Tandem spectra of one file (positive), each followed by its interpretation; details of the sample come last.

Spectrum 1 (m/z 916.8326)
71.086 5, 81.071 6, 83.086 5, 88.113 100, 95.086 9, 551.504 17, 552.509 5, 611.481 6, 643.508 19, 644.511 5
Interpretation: Small ions: 95.086 C7H11+, 88.113 C5H14N+, 81.071 C6H9+. Formula: undetermined. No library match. tR 971 s.

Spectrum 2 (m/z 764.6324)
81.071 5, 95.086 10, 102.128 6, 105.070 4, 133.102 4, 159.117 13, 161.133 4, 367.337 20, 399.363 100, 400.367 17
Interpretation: Small ions: 102.128 C6H16N+, 95.086 C7H11+. Formula: undetermined. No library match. tR 972 s.

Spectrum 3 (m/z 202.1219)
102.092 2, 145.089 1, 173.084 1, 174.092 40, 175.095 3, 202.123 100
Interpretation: Tentatively 6-ethoxy-2,4-dimethylquinoline, CCOc1ccc2nc(C)cc(C)c2c1 (C13H15NO, [M+H]+). tR 972 s.
Ranked candidates for C13H15NO [M+H]+: 6-ethoxy-2,4-dimethylquinoline, CCOc1ccc2nc(C)cc(C)c2c1 66% | other 34%
Peak assignments: 102.092 C5H12NO+ | 174.092 C11H12NO+ (C2H4 lost) | 202.123 precursor

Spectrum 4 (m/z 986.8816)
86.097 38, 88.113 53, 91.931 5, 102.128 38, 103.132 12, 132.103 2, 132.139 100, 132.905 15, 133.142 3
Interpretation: Small ions: 132.139 C7H18NO+, 102.128 C6H16N+, 88.113 C5H14N+, 86.097 C5H12N+. Formula: undetermined. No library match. tR 973 s.

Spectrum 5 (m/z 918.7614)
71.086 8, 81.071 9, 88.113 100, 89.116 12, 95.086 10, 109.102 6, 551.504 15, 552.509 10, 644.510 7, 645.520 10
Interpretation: Small ions: 109.102 C8H13+, 95.086 C7H11+, 88.113 C5H14N+, 81.071 C6H9+, 71.086 C5H11+. Formula: undetermined. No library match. tR 973 s.

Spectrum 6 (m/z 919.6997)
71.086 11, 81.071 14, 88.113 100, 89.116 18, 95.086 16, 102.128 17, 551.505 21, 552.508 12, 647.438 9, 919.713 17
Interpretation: Small ions: 102.128 C6H16N+, 95.086 C7H11+, 88.113 C5H14N+, 81.071 C6H9+, 71.086 C5H11+. Formula: undetermined. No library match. tR 975 s.

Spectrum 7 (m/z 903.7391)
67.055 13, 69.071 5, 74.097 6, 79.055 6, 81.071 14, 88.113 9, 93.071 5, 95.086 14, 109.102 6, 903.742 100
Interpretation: Likely formula C57H100O6 ([M+Na]+, ion C57H100NaO6+). tR 975 s.
Peak assignments: 67.055 C5H7+ | 69.071 C5H9+ | 79.055 C6H7+ | 81.071 C6H9+ | 93.071 C7H9+ | 95.086 C7H11+ | 109.102 C8H13+ | 903.742 precursor

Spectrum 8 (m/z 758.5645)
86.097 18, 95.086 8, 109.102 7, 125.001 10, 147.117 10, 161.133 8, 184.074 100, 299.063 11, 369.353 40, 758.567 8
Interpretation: Likely the lipid PC 34:2 (C42H80NO8P, [M+H]+). A better scan would help confirm this. tR 976 s.
Peak assignments: 86.097 C5H12N+ | 95.086 C7H11+ | 109.102 C8H13+ | 125.001 C2H6O4P+ | 147.117 C11H15+ | 161.133 C12H17+ | 184.074 C5H15NO4P+ | 369.353 C27H45+ | 758.567 precursor

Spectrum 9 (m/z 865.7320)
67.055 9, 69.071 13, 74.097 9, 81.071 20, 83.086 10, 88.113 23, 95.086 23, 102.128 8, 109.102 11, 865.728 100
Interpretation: Composition C54H98NaO6+; not identified further. Likely class: Glycerolipids. tR 977 s.
Peak assignments: 67.055 C5H7+ | 69.071 C5H9+ | 81.071 C6H9+ | 83.086 C6H11+ | 95.086 C7H11+ | 109.102 C8H13+ | 865.728 precursor

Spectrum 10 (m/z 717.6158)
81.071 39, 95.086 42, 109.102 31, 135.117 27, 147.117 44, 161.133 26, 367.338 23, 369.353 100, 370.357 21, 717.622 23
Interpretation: Small ions: 109.102 C8H13+, 95.086 C7H11+, 81.071 C6H9+. Candidate ion formulas, none certain: C49H81O3+, score 0.32. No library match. tR 977 s.

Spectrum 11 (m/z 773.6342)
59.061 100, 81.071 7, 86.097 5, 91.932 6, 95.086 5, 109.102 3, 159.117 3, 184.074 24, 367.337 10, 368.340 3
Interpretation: Small ions: 95.086 C7H11+, 86.097 C5H12N+, 81.071 C6H9+, 59.061 C2H7N2+. Formula: undetermined. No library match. tR 977 s.

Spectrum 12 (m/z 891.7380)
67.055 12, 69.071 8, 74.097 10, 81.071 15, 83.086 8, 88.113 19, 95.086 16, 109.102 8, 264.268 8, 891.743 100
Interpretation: Composition C56H100NaO6+; not identified further. Likely class: Glycerolipids. tR 979 s.
Peak assignments: 67.055 C5H7+ | 69.071 C5H9+ | 81.071 C6H9+ | 83.086 C6H11+ | 95.086 C7H11+ | 109.102 C8H13+ | 891.743 precursor

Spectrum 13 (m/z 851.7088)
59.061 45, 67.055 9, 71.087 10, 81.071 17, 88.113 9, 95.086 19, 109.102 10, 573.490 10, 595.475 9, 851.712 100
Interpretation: Best ion formula, uncertain: C53H96NaO6+. tR 979 s.
Peak assignments: 67.055 C5H7+ | 71.087 C5H11+ | 81.071 C6H9+ | 95.086 C7H11+ | 109.102 C8H13+ | 595.475 C37H64NaO4+ | 851.712 precursor

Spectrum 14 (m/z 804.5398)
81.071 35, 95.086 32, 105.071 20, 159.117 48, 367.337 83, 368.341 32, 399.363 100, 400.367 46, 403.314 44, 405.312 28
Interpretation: Small ions: 105.071 C8H9+, 95.086 C7H11+, 81.071 C6H9+. Formula: undetermined. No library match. tR 980 s.

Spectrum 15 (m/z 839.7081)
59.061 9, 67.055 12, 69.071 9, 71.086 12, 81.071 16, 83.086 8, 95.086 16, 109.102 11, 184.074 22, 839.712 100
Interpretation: Small ions: 109.102 C8H13+, 95.086 C7H11+, 83.086 C6H11+, 81.071 C6H9+, 71.086 C5H11+, 69.071 C5H9+, 67.055 C5H7+, 59.061 C2H7N2+. Formula: undetermined. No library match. tR 980 s.

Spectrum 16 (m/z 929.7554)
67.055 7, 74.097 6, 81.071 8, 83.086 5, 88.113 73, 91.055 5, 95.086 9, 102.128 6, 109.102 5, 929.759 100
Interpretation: Composition C59H102NaO6+; not identified further. tR 980 s.

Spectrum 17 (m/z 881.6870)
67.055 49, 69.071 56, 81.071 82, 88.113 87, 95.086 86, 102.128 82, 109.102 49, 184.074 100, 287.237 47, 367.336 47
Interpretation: Small ions: 109.102 C8H13+, 102.128 C6H16N+, 95.086 C7H11+, 88.113 C5H14N+, 81.071 C6H9+, 69.071 C5H9+, 67.055 C5H7+. Formula: undetermined. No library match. tR 981 s.

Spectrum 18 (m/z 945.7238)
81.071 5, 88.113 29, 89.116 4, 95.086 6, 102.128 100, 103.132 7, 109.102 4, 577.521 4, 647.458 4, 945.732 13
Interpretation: Composition C59H102KO6+; not identified further. Another ion of the same compound would help confirm this. Some main peaks are unassigned, so the spectrum may be mixed. tR 982 s.

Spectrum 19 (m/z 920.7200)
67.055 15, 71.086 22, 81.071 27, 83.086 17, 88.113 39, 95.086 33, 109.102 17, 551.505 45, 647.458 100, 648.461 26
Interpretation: Small ions: 109.102 C8H13+, 95.086 C7H11+, 88.113 C5H14N+, 83.086 C6H11+, 81.071 C6H9+, 71.086 C5H11+, 67.055 C5H7+. Formula: undetermined. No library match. tR 983 s.

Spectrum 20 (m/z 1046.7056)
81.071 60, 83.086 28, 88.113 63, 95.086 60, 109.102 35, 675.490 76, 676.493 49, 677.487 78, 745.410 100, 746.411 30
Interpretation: Small ions: 109.102 C8H13+, 95.086 C7H11+, 88.113 C5H14N+, 83.086 C6H11+, 81.071 C6H9+. Formula: undetermined. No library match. tR 983 s.

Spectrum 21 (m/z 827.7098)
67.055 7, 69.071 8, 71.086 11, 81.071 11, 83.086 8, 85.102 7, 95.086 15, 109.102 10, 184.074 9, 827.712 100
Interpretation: Small ions: 109.102 C8H13+, 95.086 C7H11+, 85.102 C6H13+, 83.086 C6H11+, 81.071 C6H9+, 71.086 C5H11+, 69.071 C5H9+, 67.055 C5H7+. Formula: undetermined. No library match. tR 985 s.

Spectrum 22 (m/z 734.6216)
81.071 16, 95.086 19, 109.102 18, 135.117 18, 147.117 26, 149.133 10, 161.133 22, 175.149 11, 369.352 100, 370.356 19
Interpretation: Small ions: 109.102 C8H13+, 95.086 C7H11+, 81.071 C6H9+. Formula: undetermined. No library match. tR 985 s.

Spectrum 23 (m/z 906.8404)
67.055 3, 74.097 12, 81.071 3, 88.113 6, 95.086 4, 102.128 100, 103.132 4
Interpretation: Best ion formula, uncertain: C57H112NO6+. A better scan would help confirm this. tR 985 s.

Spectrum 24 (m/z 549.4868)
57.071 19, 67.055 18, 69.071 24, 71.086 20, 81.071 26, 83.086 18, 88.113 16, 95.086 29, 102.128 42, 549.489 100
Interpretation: Composition C35H65O4+; not identified further. Likely class: Glycerolipids. tR 986 s.
Peak assignments: 57.071 C4H9+ | 67.055 C5H7+ | 69.071 C5H9+ | 71.086 C5H11+ | 81.071 C6H9+ | 83.086 C6H11+ | 95.086 C7H11+ | 549.489 precursor

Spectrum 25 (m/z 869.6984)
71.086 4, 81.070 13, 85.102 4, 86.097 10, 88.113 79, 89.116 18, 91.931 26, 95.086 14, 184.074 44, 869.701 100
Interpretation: Small ions: 95.086 C7H11+, 88.113 C5H14N+, 86.097 C5H12N+, 85.102 C6H13+, 81.070 C6H9+. Formula: undetermined. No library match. tR 986 s.

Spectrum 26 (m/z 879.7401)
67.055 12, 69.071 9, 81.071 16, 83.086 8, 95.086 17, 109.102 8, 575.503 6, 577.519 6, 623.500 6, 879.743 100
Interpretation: Likely formula C55H100O6 ([M+Na]+, ion C55H100NaO6+). tR 987 s.
Peak assignments: 67.055 C5H7+ | 69.071 C5H9+ | 81.071 C6H9+ | 83.086 C6H11+ | 95.086 C7H11+ | 109.102 C8H13+ | 623.500 C39H68NaO4+ | 879.743 precursor

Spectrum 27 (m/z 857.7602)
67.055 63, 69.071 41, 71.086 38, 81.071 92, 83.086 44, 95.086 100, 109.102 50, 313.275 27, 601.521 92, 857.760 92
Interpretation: Likely formula C55H100O6 ([M+H]+, ion C55H101O6+). tR 988 s.
Peak assignments: 67.055 C5H7+ | 69.071 C5H9+ | 71.086 C5H11+ | 81.071 C6H9+ | 83.086 C6H11+ | 95.086 C7H11+ | 109.102 C8H13+ | 313.275 C19H37O3+ | 601.521 C39H69O4+ | 857.760 precursor

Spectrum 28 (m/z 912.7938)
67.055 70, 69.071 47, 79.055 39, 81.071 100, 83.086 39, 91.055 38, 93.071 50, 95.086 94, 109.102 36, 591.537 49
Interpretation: Likely formula C58H102O6 ([M+NH4]+, ion C58H106NO6+). A better scan would help confirm this. tR 989 s.
Peak assignments: 67.055 C5H7+ | 69.071 C5H9+ | 79.055 C6H7+ | 81.071 C6H9+ | 83.086 C6H11+ | 91.055 C7H7+ | 93.071 C7H9+ | 95.086 C7H11+ | 109.102 C8H13+ | 591.537 C38H71O4+

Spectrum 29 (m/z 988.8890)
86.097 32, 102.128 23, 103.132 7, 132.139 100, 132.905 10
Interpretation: Small ions: 132.139 C7H18NO+, 102.128 C6H16N+, 86.097 C5H12N+. Formula: undetermined. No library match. tR 990 s.

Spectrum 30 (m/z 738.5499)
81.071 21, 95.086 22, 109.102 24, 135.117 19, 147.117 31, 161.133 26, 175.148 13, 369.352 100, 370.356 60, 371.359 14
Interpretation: Small ions: 109.102 C8H13+, 95.086 C7H11+, 81.071 C6H9+. Candidate ion formulas, none certain: C40H77NNaO9+, score 0.12. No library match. tR 992 s.

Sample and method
Source: Homo sapiens
MS platform: Q-Exactive
Preparation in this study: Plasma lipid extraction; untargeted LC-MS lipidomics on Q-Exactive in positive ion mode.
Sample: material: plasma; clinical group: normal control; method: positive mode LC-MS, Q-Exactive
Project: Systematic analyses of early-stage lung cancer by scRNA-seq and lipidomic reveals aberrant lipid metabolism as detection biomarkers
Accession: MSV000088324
